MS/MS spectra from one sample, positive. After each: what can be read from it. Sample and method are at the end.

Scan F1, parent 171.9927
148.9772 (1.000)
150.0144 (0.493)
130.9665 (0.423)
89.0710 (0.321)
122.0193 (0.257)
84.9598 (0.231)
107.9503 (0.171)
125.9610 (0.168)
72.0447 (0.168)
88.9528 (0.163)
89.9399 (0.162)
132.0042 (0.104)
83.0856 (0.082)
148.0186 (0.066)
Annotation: Likely inorganic or metal-containing ion. Confidence 0.80. Retention time: 66 s.

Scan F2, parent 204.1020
204.1020 (1.000) "C12H14NO2+ precursor"
176.1071 (0.212) "C11H14NO+ (loss of CO)"
177.1104 (0.024)
Annotation: Tentative composition C12H14NO2+. Confidence 0.87. Retention time: 67 s.

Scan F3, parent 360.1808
163.0751 (1.000) "C10H11O2+ (loss of C10H15NO3)"
105.0335 (0.342) "C7H5O+"
149.0596 (0.298) "C9H9O2+"
164.0786 (0.065)
265.1835 (0.064)
232.9298 (0.055)
284.7379 (0.053)
90.9767 (0.049)
55.0305 (0.049)
59.9492 (0.044)
Annotation: [M+NH4]+ of C20H22O5; best candidate, uncertain: Di(propylene glycol) dibenzoate, CC(COCC(C)OC(=O)c1ccccc1)OC(=O)c1ccccc1. Class: Benzene and substituted derivatives. Confidence 0.60. Retention time: 67 s.
Chance of each structure for C20H22O5 [M+NH4]+: Di(propylene glycol) dibenzoate, CC(COCC(C)OC(=O)c1ccccc1)OC(=O)c1ccccc1 (60%) | 2-(2-benzoyloxypropoxy)propyl benzoate, CC(COC(=O)c1ccccc1)OCC(C)OC(=O)c1ccccc1 (14%) | 2-(1-benzoyloxypropan-2-yloxy)propyl benzoate, CC(COC(=O)c1ccccc1)OC(C)COC(=O)c1ccccc1 (6%) | 3-(3-benzoyloxypropoxy)propyl benzoate, O=C(OCCCOCCCOC(=O)c1ccccc1)c1ccccc1 (4%) | not listed (16%)

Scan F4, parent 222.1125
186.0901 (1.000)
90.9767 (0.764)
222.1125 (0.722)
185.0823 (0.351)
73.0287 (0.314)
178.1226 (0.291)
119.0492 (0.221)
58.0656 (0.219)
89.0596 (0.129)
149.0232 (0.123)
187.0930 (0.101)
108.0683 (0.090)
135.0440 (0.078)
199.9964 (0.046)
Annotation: Tentative composition C12H16NO3+. Retention time: 67 s.

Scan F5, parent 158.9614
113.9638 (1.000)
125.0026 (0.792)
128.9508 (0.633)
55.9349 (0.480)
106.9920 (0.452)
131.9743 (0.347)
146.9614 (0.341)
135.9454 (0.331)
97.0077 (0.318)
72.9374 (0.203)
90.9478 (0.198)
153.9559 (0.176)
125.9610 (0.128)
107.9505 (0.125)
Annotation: Likely inorganic or metal-containing ion. Confidence 0.80. Retention time: 68 s.

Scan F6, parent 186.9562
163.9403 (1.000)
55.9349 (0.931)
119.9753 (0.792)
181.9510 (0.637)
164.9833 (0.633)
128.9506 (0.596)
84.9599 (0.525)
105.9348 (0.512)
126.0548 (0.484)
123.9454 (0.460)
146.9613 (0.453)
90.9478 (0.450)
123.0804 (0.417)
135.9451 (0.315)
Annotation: Likely inorganic or metal-containing ion. Confidence 0.80. Retention time: 68 s.

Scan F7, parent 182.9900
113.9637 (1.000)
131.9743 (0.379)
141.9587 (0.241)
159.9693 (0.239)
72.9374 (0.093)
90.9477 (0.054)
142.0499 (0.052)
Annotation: Likely inorganic or metal-containing ion. Confidence 0.80. Retention time: 69 s.

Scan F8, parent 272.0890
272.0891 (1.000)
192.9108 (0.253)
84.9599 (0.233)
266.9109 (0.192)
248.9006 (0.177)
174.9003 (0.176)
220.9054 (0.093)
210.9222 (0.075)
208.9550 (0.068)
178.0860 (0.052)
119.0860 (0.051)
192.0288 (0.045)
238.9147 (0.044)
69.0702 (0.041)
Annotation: Likely inorganic or metal-containing ion. Confidence 0.80. Retention time: 70 s.

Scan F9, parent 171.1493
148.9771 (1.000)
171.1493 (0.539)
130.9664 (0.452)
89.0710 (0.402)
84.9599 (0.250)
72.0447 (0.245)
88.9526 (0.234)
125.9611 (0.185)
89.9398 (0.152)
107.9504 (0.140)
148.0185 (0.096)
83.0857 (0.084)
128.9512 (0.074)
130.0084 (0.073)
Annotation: Tentative composition C9H19N2O+. Some main peaks are unassigned, so the spectrum may be mixed. Retention time: 70 s.

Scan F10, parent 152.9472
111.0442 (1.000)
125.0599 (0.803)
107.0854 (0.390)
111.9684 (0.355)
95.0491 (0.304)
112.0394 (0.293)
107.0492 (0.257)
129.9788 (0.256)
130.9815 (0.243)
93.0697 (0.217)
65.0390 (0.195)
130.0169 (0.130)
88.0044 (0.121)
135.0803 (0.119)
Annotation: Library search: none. Formula: undetermined. Retention time: 70 s.

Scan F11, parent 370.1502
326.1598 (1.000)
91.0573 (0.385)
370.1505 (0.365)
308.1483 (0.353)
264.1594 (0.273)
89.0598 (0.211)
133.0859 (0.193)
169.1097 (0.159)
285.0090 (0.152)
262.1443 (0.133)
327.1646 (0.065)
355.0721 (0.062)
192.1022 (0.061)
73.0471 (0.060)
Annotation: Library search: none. Formula: undetermined. Neutral losses: CO2 to 326.1598. Low-mass fragments fit 89.0598 C4H9O2+. Often a marker: 89.0598 (polyethylene glycol unit); isomers are possible. Retention time: 71 s.

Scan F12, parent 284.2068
89.0598 (1.000) "C4H9O2+ (loss of C8H21NO4)"
239.1492 (0.537) "C10H23O6+ (loss of C2H7N)"
133.0860 (0.532) "C6H13O3+ (loss of C6H17NO3)"
177.1122 (0.123)
73.0287 (0.061) "C3H5O2+"
240.1528 (0.055)
134.0897 (0.041)
Annotation: [M+NH4]+ of C12H26O6; best candidate, uncertain: 3,6,9,12,15-Pentaoxaheptadecan-1-ol, CCOCCOCCOCCOCCOCCO. Confidence 0.54. Retention time: 72 s.
Chance of each structure for C12H26O6 [M+NH4]+: 3,6,9,12,15-Pentaoxaheptadecan-1-ol, CCOCCOCCOCCOCCOCCO (54%) | not listed (46%)

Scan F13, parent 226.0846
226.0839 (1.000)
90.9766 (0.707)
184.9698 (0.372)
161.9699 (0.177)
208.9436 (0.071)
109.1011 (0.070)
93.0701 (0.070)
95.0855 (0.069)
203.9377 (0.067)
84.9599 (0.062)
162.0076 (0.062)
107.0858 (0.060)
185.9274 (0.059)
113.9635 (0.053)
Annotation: Tentative composition C12H13NNaO2+. This ion alone may not settle the call. Some main peaks are unassigned, so the spectrum may be mixed. Retention time: 72 s.

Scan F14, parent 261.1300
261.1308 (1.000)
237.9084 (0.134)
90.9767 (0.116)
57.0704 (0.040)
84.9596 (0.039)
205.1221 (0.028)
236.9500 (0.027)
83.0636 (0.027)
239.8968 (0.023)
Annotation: Tentative composition C10H22NaO6+. This ion alone may not settle the call. Retention time: 73 s.

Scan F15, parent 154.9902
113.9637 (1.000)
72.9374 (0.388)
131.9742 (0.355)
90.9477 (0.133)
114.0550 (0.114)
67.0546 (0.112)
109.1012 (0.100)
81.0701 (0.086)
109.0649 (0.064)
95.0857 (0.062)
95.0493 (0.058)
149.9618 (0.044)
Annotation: Likely iron adduct ion: FeC4H7N2O+. Confidence 0.96. Retention time: 73 s.

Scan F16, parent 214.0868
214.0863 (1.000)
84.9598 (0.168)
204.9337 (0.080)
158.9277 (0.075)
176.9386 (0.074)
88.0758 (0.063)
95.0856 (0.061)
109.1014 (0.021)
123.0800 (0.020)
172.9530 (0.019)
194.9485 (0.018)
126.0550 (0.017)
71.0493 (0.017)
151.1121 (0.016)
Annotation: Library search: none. Formula: undetermined. Low-mass fragments fit 151.1121 C10H15O+, 88.0758 C4H10NO+. Retention time: 74 s.

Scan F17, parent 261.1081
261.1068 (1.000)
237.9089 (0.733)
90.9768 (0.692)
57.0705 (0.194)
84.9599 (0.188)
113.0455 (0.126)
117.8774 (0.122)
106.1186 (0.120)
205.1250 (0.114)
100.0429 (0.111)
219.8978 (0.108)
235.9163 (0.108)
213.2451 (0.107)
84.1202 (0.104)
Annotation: Likely inorganic or metal-containing ion. Confidence 0.80. Retention time: 75 s.

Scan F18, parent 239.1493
89.0598 (1.000) "C4H9O2+ (loss of C6H14O4)"
133.0858 (0.431) "C6H13O3+ (loss of C4H10O3)"
105.0335 (0.428) "C7H5O+ (loss of C3H18O5)"
163.0754 (0.391)
195.1227 (0.246) "C8H19O5+ (loss of C2H4O)"
59.0496 (0.207) "C3H7O+ (loss of C7H16O5)"
73.0287 (0.077) "C3H5O2+ (loss of C7H18O4)"
220.0972 (0.067)
164.0787 (0.063)
239.1482 (0.059) "C10H23O6+ precursor"
90.0631 (0.057)
151.0968 (0.054) "C6H15O4+ (loss of C4H8O2)"
Annotation: Likely pentaethylene glycol, OCCOCCOCCOCCOCCO or a close isomer (C10H22O6, [M+H]+). Class: Organooxygen compounds. Confidence 0.73. Retention time: 76 s.
Chance of each structure for C10H22O6 [M+H]+: pentaethylene glycol, OCCOCCOCCOCCOCCO (45%) | not listed (55%)

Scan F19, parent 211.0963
149.0598 (1.000) "C9H9O2+ (loss of C2H6O2)"
105.0336 (0.595) "C7H5O+ (loss of C4H10O3)"
150.0634 (0.103)
87.0441 (0.053) "C4H7O2+ (loss of C7H8O2)"
106.0368 (0.042)
Annotation: Tentatively 2-(2-Hydroxyethoxy)ethyl benzoate, O=C(OCCOCCO)c1ccccc1 or a related isomer (C11H14O4, [M+H]+). Class: Benzene and substituted derivatives. Confidence 0.52. Retention time: 76 s.
Chance of each structure for C11H14O4 [M+H]+: 2-(2-Hydroxyethoxy)ethyl benzoate, O=C(OCCOCCO)c1ccccc1 (44%) | not listed (56%)

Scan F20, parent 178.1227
178.1227 (1.000) "C11H16NO+ precursor"
119.0492 (0.427) "C8H7O+ (loss of C3H9N)"
58.0656 (0.174) "C3H8N+ (loss of C8H8O)"
128.9508 (0.155)
146.9614 (0.112)
91.0543 (0.103) "C7H7+ (loss of C4H9NO)"
73.0287 (0.100)
105.0336 (0.100) "C7H5O+ (loss of C4H11N)"
135.9454 (0.071)
149.0125 (0.066)
153.9559 (0.054)
55.9349 (0.041)
120.0526 (0.032)
158.9614 (0.031)
Annotation: Ion C11H16NO+, likely [M]+ of C11H16NO; structure open. Confidence 0.83. Retention time: 76 s.
Chance of each structure for C11H16NO [M]+: trimethyl(phenacyl)azanium, C[N+](C)(C)CC(=O)c1ccccc1 (52%) | not listed (48%)

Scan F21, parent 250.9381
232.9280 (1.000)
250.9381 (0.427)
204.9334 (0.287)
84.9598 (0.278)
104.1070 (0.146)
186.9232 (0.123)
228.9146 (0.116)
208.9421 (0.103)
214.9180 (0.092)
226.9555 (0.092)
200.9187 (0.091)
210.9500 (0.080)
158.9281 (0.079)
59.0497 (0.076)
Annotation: Likely inorganic or metal-containing ion. Confidence 0.80. Retention time: 77 s.

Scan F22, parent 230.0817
230.0815 (1.000) "C13H12NO3+ precursor"
212.0707 (0.785) "C13H10NO2+ (loss of H2O)"
186.0550 (0.395) "C11H8NO2+ (loss of C2H4O)"
164.9832 (0.346)
72.0811 (0.280)
124.0389 (0.055) "C6H6NO2+ (loss of C7H6O)"
212.8140 (0.052)
84.9597 (0.050)
213.9209 (0.048)
95.0856 (0.047)
142.8454 (0.044)
56.9652 (0.042)
80.0023 (0.038)
66.9726 (0.034)
Annotation: Tentative composition C13H12NO3+. Confidence 0.65. Retention time: 78 s.
Chance of each structure for C13H11NO3 [M+H]+: O=c1c2ccoc2c2ccccc2n1CCO (in silico) (14%) | not listed (86%)

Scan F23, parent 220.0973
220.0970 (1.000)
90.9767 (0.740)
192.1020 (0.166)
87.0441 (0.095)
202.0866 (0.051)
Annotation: Tentative composition C12H14NO3+. This scan alone may not settle the call. Retention time: 79 s.

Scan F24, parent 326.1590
326.1594 (1.000) "C16H24NO6+ precursor"
89.0598 (0.614) "C4H9O2+"
133.0862 (0.325) "C6H13O3+ (loss of C10H11NO3)"
308.1488 (0.246) "C16H22NO5+ (loss of H2O)"
262.1441 (0.154) "C15H20NO3+ (loss of CH2O2 + H2O)"
87.0440 (0.060) "C4H7O2+"
192.1010 (0.037)
189.8138 (0.036)
130.9611 (0.034)
98.9844 (0.034)
133.0221 (0.029)
56.0399 (0.028)
Annotation: Ion C16H24NO6+, likely [M+H]+ of C16H23NO6; structure open. Confidence 0.84. Retention time: 79 s.

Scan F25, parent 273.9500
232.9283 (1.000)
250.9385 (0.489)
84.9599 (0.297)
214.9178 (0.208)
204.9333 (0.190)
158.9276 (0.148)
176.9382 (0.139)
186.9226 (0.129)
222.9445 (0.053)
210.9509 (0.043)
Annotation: Likely inorganic or metal-containing ion. Confidence 0.80. Retention time: 80 s.

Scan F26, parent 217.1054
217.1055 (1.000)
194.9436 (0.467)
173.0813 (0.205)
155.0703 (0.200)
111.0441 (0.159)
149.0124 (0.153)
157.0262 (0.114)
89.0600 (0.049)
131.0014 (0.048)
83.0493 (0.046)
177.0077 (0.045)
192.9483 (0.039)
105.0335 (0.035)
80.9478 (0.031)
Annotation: Tentative composition C9H14N4NaO+. This scan alone may not settle the call. Retention time: 82 s.

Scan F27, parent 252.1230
252.1228 (1.000) "C13H18NO4+ precursor"
224.1278 (0.183) "C12H18NO3+ (loss of CO)"
232.9286 (0.130)
228.9138 (0.109)
104.1071 (0.107) "C5H14NO+ (loss of C8H4O3)"
206.1180 (0.081) "C12H16NO2+ (loss of CH2O2)"
200.9185 (0.046)
176.1080 (0.045) "C11H14NO+ (loss of C2H4O3)"
210.9503 (0.044)
178.0861 (0.040) "C10H12NO2+ (loss of C3H6O2)"
192.1017 (0.040) "C11H14NO2+ (loss of C2H4O2)"
190.1221 (0.039) "C12H16NO+ (loss of CH2O3)"
204.9325 (0.032)
89.0599 (0.031) "C4H9O2+ (loss of C9H9NO2)"
Annotation: Composition C13H18NO4+; not identified further. Class: Benzene and substituted derivatives. This scan alone may not settle the call. Confidence 0.94. Retention time: 82 s.

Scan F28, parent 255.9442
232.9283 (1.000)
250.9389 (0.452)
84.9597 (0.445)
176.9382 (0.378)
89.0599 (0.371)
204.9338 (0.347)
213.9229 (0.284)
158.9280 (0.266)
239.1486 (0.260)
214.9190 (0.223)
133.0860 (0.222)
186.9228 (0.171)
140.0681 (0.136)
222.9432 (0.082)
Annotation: Likely inorganic or metal-containing ion. Confidence 0.80. Retention time: 83 s.

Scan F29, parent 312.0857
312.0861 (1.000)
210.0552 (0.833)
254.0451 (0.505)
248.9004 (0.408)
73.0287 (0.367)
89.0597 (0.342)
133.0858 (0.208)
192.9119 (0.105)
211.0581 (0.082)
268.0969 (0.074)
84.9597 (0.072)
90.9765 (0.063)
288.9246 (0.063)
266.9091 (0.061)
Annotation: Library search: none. Formula: undetermined. Low-mass fragments fit 89.0597 C4H9O2+, 73.0287 C3H5O2+. Often a marker: 89.0597 (polyethylene glycol unit); isomers are possible. Retention time: 84 s.

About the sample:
Organism or sample type: Homo sapiens
Mass spectrometer: Q Exactive
Extract: ethanol-water (9:1)
Method: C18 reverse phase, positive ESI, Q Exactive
Run type: standard
